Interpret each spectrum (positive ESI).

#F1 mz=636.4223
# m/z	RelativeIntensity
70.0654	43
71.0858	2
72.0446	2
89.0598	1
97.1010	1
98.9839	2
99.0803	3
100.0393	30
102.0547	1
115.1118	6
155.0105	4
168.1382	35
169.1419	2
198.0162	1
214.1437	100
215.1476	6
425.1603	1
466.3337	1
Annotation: Formula candidates: C32H63NO9P+, score 0.77. If right, neutral C32H62NO9P, [M+H]+. Under C32H63NO9P+: fragments: 214.1437 C11H20NO3+, 168.1382 C10H18NO+, 155.0105 C3H8O5P+, 115.1118 C7H15O+, 100.0393 C4H6NO2+, 70.0654 C4H8N+. Eluted at 475 s.

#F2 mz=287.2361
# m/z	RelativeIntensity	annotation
57.0703	9	C4H9+
71.0857	11	C5H11+
85.1012	8	C6H13+
105.0698	28	C8H9+
117.0697	13	C9H9+
129.0695	7	C10H9+
131.0855	26	C10H11+
133.1008	7	C10H13+
145.1013	10	C11H13+
157.1010	11	C12H13+
161.0959	6	C11H13O+
171.1167	13	C13H15+
175.1114	7	C12H15O+
185.1320	12	C14H17+
203.1795	8	C15H23+
243.2097	10	C18H27+
269.2257	44	C20H29+
287.2364	100	precursor
Annotation: C20H31O+; most likely C20H32O2 as [M+H-H2O]+. No structure assigned. Eluted at 470 s.

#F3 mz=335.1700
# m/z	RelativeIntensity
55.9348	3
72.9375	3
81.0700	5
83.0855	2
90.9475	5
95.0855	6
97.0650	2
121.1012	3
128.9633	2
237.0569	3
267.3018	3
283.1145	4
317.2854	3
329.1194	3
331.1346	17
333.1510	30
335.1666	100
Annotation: Low-mass fragments fit 121.1012 C9H13+, 97.0650 C6H9O+, 95.0855 C7H11+, 83.0855 C6H11+, 81.0700 C6H9+. Eluted at 474 s.

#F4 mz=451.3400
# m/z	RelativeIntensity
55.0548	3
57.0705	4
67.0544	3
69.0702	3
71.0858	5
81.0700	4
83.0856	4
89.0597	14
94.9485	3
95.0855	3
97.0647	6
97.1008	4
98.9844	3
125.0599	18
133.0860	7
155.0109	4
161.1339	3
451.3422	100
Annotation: Low-mass fragments fit 133.0860 C6H13O3+, 125.0599 C7H9O2+, 97.1008 C7H13+, 97.0647 C6H9O+, 95.0855 C7H11+, 89.0597 C4H9O2+, 83.0856 C6H11+, 81.0700 C6H9+, 71.0858 C5H11+, 69.0702 C5H9+, 67.0544 C5H7+, 57.0705 C4H9+, 55.0548 C4H7+. Often a marker: 133.0860 (polyethylene glycol unit), 89.0597 (polyethylene glycol unit); isomers are possible. Eluted at 472 s.

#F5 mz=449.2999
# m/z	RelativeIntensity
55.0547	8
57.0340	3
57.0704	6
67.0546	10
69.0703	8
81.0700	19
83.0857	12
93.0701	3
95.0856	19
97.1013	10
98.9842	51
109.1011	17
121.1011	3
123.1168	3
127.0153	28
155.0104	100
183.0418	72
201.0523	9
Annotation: Low-mass fragments fit 109.1011 C8H13+, 97.1013 C7H13+, 95.0856 C7H11+, 83.0857 C6H11+, 81.0700 C6H9+, 69.0703 C5H9+, 67.0546 C5H7+, 57.0704 C4H9+, 55.0547 C4H7+. Formula candidates: C23H46O6P+, score 0.12. Eluted at 476 s.

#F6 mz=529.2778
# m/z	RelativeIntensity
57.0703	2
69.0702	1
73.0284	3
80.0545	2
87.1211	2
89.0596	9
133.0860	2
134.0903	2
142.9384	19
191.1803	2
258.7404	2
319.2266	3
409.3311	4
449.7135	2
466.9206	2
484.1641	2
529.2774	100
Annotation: Low-mass fragments fit 133.0860 C6H13O3+, 89.0596 C4H9O2+, 73.0284 C3H5O2+, 69.0702 C5H9+, 57.0703 C4H9+. Often a marker: 89.0596 (polyethylene glycol unit); isomers are possible. Eluted at 476 s.

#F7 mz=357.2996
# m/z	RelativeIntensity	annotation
57.0703	55	C4H9+
67.0545	45	C5H7+
69.0703	69	C5H9+
71.0859	34	C5H11+
81.0701	83	C6H9+
83.0856	79	C6H11+
93.0701	48	C7H9+
95.0856	96	C7H11+
97.0652	37	C6H9O+
97.1014	67	C7H13+
107.0855	53	C8H11+
109.1012	51	C8H13+
121.1012	100	C9H13+
135.1167	91	C10H15+
149.1323	46	C11H17+
247.2424	63	C18H31+
265.2525	49	C18H33O+
339.2906	39	C21H39O3+
Annotation: A weak lead: MG 18:1, C21H40O4, [M+H]+. Eluted at 474 s.

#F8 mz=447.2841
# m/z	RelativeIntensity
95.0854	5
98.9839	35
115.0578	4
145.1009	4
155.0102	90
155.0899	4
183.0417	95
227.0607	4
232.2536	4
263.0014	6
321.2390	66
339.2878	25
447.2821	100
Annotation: Formula candidates: C21H45NaO6P+, score 0.49. Eluted at 470 s.

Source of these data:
Sample origin: Homo sapiens
Instrument: Q Exactive
Study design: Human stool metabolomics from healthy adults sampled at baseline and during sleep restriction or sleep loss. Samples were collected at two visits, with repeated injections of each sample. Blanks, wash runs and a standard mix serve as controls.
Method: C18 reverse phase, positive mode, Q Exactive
Treatment: sleep restriction/sleep loss
Material: stool
Extract: ethanol-water (9:1)
Time: visit 1
Title: ONR Primary - Stool
Repository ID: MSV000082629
